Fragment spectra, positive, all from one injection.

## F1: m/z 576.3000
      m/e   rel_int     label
  204.087       410 C8H14NO5+
  187.079        91
  186.076       919 C8H12NO4+
  184.075        70 C12H10NO+
  169.067        63
  168.066       262 C8H10NO3+
  145.067       105
  144.065       999 C6H10NO3+
  139.058       142
  138.054       773 C7H8NO2+
  127.057        78
  127.040        85 C6H7O3+
  126.055       708 C6H8NO2+
  109.028        62 C6H5O2+
  108.045        62
   98.062        67
   96.045       111 C5H6NO+
   84.043        74
Best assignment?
Best ion formula, uncertain: C27H46NO12+. (p = 0.75). Observed at 2.5 min.

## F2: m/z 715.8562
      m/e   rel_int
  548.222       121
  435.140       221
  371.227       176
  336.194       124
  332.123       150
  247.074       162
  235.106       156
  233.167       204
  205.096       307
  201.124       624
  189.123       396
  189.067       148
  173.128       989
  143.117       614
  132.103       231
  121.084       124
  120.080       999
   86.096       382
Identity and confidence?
Fragments with one fitting formula: 132.103 C6H14NO2+, 120.080 C8H10N+, 86.096 C5H12N+. Commonly read as 120.080 (phenylalanine immonium), 86.096 (leucine or isoleucine immonium), though other structures fit. Observed at 2.5 min.

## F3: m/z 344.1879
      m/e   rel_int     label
  280.175       156
  255.139       153
  240.194       356 C14H26NO2+
  240.148       178
  239.146       999 C14H23OS+
  238.156       117 C14H22O3+•
  223.169       197 C14H23O2+
  222.184       528 C14H24NO+
  163.148       150 C12H19+
  155.143       118 C10H19O+
  155.020       112
  149.097       128 C10H13O+
  139.021       236 C7H7OS+
  125.059       117
  119.084       112
  107.087       206
  105.071       118   C8H9+
   93.069       121
What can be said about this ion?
Best ion formula, uncertain: C17H30NO4S+. This scan alone may not settle the call. (p = 0.71). Observed at 2.5 min.

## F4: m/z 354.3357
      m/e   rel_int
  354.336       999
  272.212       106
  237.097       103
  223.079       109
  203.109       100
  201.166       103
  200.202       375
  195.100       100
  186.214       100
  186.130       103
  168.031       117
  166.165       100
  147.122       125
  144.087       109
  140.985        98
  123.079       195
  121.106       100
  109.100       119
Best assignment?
The ion is C22H44NO2+. This scan alone may not settle the call. Some main peaks are unassigned, so the spectrum may be mixed. Observed at 2.5 min.

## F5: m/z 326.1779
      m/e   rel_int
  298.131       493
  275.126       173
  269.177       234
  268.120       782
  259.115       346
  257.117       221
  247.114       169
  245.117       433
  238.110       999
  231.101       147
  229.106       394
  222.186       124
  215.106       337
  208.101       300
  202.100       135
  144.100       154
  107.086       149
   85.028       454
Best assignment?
Probably not a sample metabolite as such: calcium adduct ion, CaC11H32N3O3S+. (p = 0.56). Observed at 2.6 min.

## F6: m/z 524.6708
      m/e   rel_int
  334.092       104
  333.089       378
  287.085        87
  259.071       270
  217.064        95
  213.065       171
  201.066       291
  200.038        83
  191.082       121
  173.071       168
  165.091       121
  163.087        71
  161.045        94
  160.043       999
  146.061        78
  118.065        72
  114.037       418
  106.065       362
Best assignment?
Fragments with one fitting formula: 118.065 C8H8N+, 106.065 C7H8N+. Observed at 2.6 min.

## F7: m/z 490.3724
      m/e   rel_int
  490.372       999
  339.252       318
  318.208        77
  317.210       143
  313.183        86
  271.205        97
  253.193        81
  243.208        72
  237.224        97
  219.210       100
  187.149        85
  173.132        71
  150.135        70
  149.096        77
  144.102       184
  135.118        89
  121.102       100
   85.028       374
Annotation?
Best ion formula, uncertain: C26H52NO7+. This scan alone may not settle the call. Observed at 2.6 min.

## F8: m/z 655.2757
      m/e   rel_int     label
  655.276       999 C36H39N4O8+ precursor
  622.029        27
  596.268        34
  441.332        36
  431.188        28 C28H23N4O+
  427.354        30
  383.217        29
  344.185        33 C20H26NO4+
  287.202        32
  261.136        26 C15H19NO3+•
  243.173        28
  217.196        30
  217.121        34 C14H17O2+
  205.123        28 C13H17O2+
  165.090       100 C10H13O2+
  145.099        31
  132.017        26
  130.050        34 C5H8NO3+
What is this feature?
Best ion formula, uncertain: C36H39N4O8+. This scan alone may not settle the call. (p = 0.78). Observed at 2.6 min.

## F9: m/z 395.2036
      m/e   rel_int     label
  395.201        94 C19H32NaO7+ precursor
  324.161        41
  235.168       362
  235.129        54 C12H20NaO3+
  219.173        66 C13H24NaO+
  217.159       999 C15H21O+
  213.162        65
  199.147        62
  199.021       230 C6H8NaO6+
  162.997        50
  159.120        61
  157.101        82 C12H13+
  157.010        55 C4H6NaO5+
  133.103        74
  131.083        41
  123.116        68
  109.099        44
   91.056        47
Identity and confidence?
Best ion formula, uncertain: C19H32NaO7+. This scan alone may not settle the call. (p = 0.72). Observed at 2.6 min.

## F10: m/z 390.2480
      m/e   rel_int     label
  388.305       138
  365.168       146
  197.191       111 C13H25O+
  179.180       343 C13H23+
  175.111       112 C12H15O+
  159.115       112
  141.018       999 C6H5O4+
  131.085       119 C10H11+
  123.117       808  C9H15+
  121.100       169  C9H13+
  110.104       178
  109.101       943  C8H13+
  107.085       126  C8H11+
  101.061       111
   97.101       110  C7H13+
   95.086       420  C7H11+
   95.012       167 C5H3O2+
   79.056       156
Identity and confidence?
C19H36NO7+; most likely C19H32O7 as [M+NH4]+. No structure assigned. (p = 0.86). Observed at 2.6 min.

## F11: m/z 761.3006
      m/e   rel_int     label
  477.174        26
  476.172       150
  475.169       493
  458.155        25
  457.159        50 C23H25N2O8+
  301.150        26
  300.141       184
  299.138       999 C17H19N2O3+
  241.136        41
  184.073        36
Best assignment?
[M+H]+ of C39H44N4O12; a weak lead is Bilirubin glucuronide, C=CC1=C(C)C(=Cc2[nH]c(Cc3[nH]c(C=C4NC(=O)C(C)=C4C=C)c(C)c3CCC(=O)O)c(CCC(=O)OC3OC(C(=O)O)C(O)C(O)C3O)c2C)NC1=O or something close to it. Likely class: Tetrapyrroles and derivatives. (p = 0.52). Observed at 2.8 min.
Chance of each structure for C39H44N4O12 [M+H]+: Bilirubin glucuronide, C=CC1=C(C)C(=Cc2[nH]c(Cc3[nH]c(C=C4NC(=O)C(C)=C4C=C)c(C)c3CCC(=O)O)c(CCC(=O)OC3OC(C(=O)O)C(O)C(O)C3O)c2C)NC1=O: 0.23; mono(glucosyluronic acid)bilirubin, C=CC1=C(C)C(=Cc2[nH]c(Cc3[nH]c(C=C4NC(=O)C(C)=C4C=C)c(C)c3CCC(=O)OC3OC(C(=O)O)C(O)C(O)C3O)c(CCC(=O)O)c2C)NC1=O: 0.21; C=CC1=C(C)C(=Cc2[nH]c(Cc3[nH]c(C=C4NC(=O)C(C)=C4C=C)c(C)c3CCC(=O)O)c(CCC(=O)OC3C(O)C(O)OC(C(=O)O)C3O)c2C)NC1=O: 0.03; C=CC1=C(C)C(=Cc2[nH]c(Cc3[nH]c(C=C4NC(=O)C(C)=C4C=C)c(C)c3CCC(=O)O)c(CCC(=O)OC3C(O)OC(C(=O)O)C(O)C3O)c2C)NC1=O: 0.03; other: 0.50

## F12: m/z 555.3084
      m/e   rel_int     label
  555.307       999 C28H47N2O7S+ precursor
  396.308       228 C23H42NO4+
  394.295       305 C23H40NO4+
  335.221       394 C20H31O4+
  274.110       428 C12H20NO4S+
  246.148       240 C15H20NO2+
  231.176       262
  189.166       259 C11H25S+
  164.039       290
  144.102       944 C7H14NO2+
  135.113       367 C5H15N2O2+
  130.085       577
  130.051       485 C5H8NO3+
  122.026       305 C3H8NO2S+
  119.085       240  C9H11+
  105.068       223
   93.070       233   C7H9+
   85.027       283
Identity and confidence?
Best ion formula, uncertain: C28H47N2O7S+. (p = 0.66). Observed at 2.8 min.

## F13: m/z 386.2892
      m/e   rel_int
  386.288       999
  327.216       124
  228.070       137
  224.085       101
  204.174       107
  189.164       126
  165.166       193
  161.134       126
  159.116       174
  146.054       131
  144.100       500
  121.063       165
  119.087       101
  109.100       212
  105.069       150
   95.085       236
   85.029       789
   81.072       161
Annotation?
Best ion formula, uncertain: C21H40NO5+. Observed at 2.8 min.

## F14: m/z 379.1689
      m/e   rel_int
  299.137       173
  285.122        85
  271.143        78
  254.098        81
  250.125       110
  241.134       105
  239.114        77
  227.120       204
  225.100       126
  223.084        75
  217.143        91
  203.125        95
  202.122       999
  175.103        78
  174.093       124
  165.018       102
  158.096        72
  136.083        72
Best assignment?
Mass differences fit C5H7NO3 to 250.125. Fragments with one fitting formula: 158.096 C11H12N+. Ranked ion formulas (unconfirmed): C19H27N2O4S+ 0.13. Observed at 2.8 min.

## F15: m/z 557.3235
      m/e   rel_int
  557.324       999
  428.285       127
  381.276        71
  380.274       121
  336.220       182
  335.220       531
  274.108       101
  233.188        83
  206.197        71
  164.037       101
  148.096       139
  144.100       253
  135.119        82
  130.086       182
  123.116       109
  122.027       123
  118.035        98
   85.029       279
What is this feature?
Fragments with one fitting formula: 148.096 C6H14NO3+, 123.116 C9H15+. Observed at 2.9 min.

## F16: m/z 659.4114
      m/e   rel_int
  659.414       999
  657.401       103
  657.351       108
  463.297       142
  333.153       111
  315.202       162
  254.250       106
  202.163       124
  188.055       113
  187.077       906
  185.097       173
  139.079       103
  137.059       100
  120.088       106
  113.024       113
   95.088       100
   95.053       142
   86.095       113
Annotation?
Fragments with one fitting formula: 86.095 C5H12N+. Observed at 2.9 min.

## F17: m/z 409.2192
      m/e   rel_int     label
  409.219       211 C20H34NaO7+ precursor
  319.142       101
  291.163       114
  233.187       354 C14H26NaO+
  232.997       130
  201.016       103
  199.115        95
  199.021       999 C6H8NaO6+
  198.026       116
  186.020       165
  181.010       110 C6H6NaO5+
  163.000       118 C6H4NaO4+
  157.010       128 C4H6NaO5+
  151.015        99
  145.105       136
  109.099       128
   98.975       203
   95.083       116
What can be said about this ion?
Best ion formula, uncertain: C20H34NaO7+. (p = 0.80). Observed at 2.9 min.
Chance of each structure for C20H34O7 [M+Na]+: CCCCCCCCCCCCCC(=O)OCC(O)C1OC(=O)C(O)=C1O: 0.15; CCCCCCCCCCCCC(=O)COC1=C(O)C(=O)OC1C(O)CO: 0.09; CCCCCCCCCCCCCC(=O)OC1=C(O)C(C(O)CO)OC1=O: 0.04; other: 0.72

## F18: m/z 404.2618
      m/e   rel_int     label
  379.179        55
  337.165        62
  279.231       156 C18H31O2+
  193.193        55
  159.029       125 C6H7O5+
  151.149        57 C11H19+
  142.022        81
  141.018       999 C6H5O4+
  137.133       189 C10H17+
  131.034        76 C5H7O4+
  126.021        77
  123.117       158  C9H15+
  113.023       138 C5H5O3+
  109.101       227  C8H13+
   97.101        54  C7H13+
   95.085       179  C7H11+
   95.013       279 C5H3O2+
   81.069       102
What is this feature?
C20H38NO7+; most likely C20H34O7 as [M+NH4]+. No structure assigned. This scan alone may not settle the call. (p = 0.70). Observed at 2.9 min.
Chance of each structure for C20H34O7 [M+NH4]+: CCCCCCCCCCCCCC(=O)OCC(O)C1OC(=O)C(O)=C1O: 0.29; CCCCCCCCCCCCOC1=C(O)C(C(O)COC(C)=O)OC1=O: 0.04; other: 0.67

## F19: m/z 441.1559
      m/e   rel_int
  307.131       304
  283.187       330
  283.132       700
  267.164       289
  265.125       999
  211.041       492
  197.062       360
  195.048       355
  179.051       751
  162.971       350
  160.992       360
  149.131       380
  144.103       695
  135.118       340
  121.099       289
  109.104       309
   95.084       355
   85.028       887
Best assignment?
Mass differences fit C6H8O6 to 265.125. Fragments with one fitting formula: 149.131 C11H17+, 85.028 C4H5O2+. Observed at 2.9 min.

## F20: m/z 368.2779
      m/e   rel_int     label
  368.279       739 C21H38NO4+ precursor
  207.176        96
  190.167        93
  189.163       105 C14H21+
  160.043        85
  147.116       101
  144.102       489 C7H14NO2+
  133.101       140 C10H13+
  123.012        75
  119.089        73
  110.079        90
  109.099       158
  107.085       166  C8H11+
   95.085       170  C7H11+
   93.068        80
   86.031       106
   85.028       999 C4H5O2+
   81.039        73
Which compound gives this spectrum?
The ion is C21H38NO4+. This scan alone may not settle the call. (p = 0.98). Observed at 3.0 min.

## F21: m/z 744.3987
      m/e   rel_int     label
  566.794        64
  469.318        82
  468.317        94 C22H46NO9+
  454.284        71 C21H44NO7S+
  375.100        66 C26H15O3+
  363.186       107
  346.197        68
  318.179        64
  291.271       115
  278.254        73
  207.138        73 C13H19O2+
  203.068        66
  189.133        74
  184.073       234 C9H12O4+•
  165.092       999 C10H13O2+
  162.017        63
  123.115        87
  104.108       303
Best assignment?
C37H62NO12S+; most likely C37H61NO12S as [M+H]+. No structure assigned. This scan alone may not settle the call. (p = 0.84). Observed at 3.0 min.
Chance of each structure for C37H61NO12S [M+H]+: Cc1c(C)c2c(c(C)c1OC1OC(C(=O)O)C(O)C(O)C1O)CCC(C)(CCCC(C)CCCC(C)CCCC(C)C(=O)NCCS(=O)(=O)O)O2 (in silico): 0.17; other: 0.83

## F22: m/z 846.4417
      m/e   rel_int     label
  437.190       293 C33H25O+
  432.233        54 C31H30NO+
  416.212        71
  415.211       486 C24H31O6+
  382.148        48 C18H24NO8+
  282.145        48
  281.139       305 C15H21O5+
  184.069        66
  147.065       113 C6H11O4+
  136.087        64
  135.079       409 C9H11O+
  133.064        70  C9H9O+
  129.054        66 C6H9O3+
  120.088       162
  119.086       999  C9H11+
  107.092        46
   91.054        53   C7H7+
   75.944        50
Best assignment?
Best ion formula, uncertain: C48H64NO12+. Another ion of the same compound would help confirm this. (p = 0.64). Observed at 3.1 min.

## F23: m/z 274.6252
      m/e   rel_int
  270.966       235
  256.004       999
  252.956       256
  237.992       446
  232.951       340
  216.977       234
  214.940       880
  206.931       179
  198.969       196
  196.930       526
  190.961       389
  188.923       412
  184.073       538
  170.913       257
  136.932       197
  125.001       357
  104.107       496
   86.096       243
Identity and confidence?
No annotation. Observed at 3.2 min.

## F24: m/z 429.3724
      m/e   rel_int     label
  270.228        54
  240.231        71
  217.129        81
  211.200        64
  191.106        57 C12H15O2+
  185.130        57
  184.073        99
  179.106        68 C11H15O2+
  167.039        58
  166.097       180
  165.092       999 C10H13O2+
  145.061       100
  137.098        72
  131.056        61
  109.100       104
  106.052        65
  100.042        58
   95.087       107
Identity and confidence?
Best ion formula, uncertain: C29H49O2+. (p = 0.76). Observed at 3.2 min.

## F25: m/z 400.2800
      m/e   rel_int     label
  240.233       120 C15H30NO+
  212.207       100
  211.204       500
  173.056       391 C6H9N2O4+
  151.149        94 C11H19+
  144.104        68
  137.130        66
  133.060       999 C4H9N2O3+
  127.050       232 C5H7N2O2+
  123.117       109  C9H15+
  116.033       121
  115.959        59
  109.100       233  C8H13+
   97.104        72
   96.086        65
   95.087       189
   88.042        67
   87.056       251 C3H7N2O+
Annotation?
[M+H]+ of C20H37N3O5; a weak lead is CCCCCCCCCCCCCC(=O)NCC(=O)NC(CC(N)=O)C(=O)O or something close to it. (p = 0.65). Observed at 3.2 min.
Chance of each structure for C20H37N3O5 [M+H]+: CCCCCCCCCCCCCC(=O)NCC(=O)NC(CC(N)=O)C(=O)O: 0.65; other: 0.35

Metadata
Species: Mus musculus
Acquired on: impact
Genotype: ApoE knockout
Material: feces
Title: ApoE-Knockout Mice Hypoxia Antibiotics
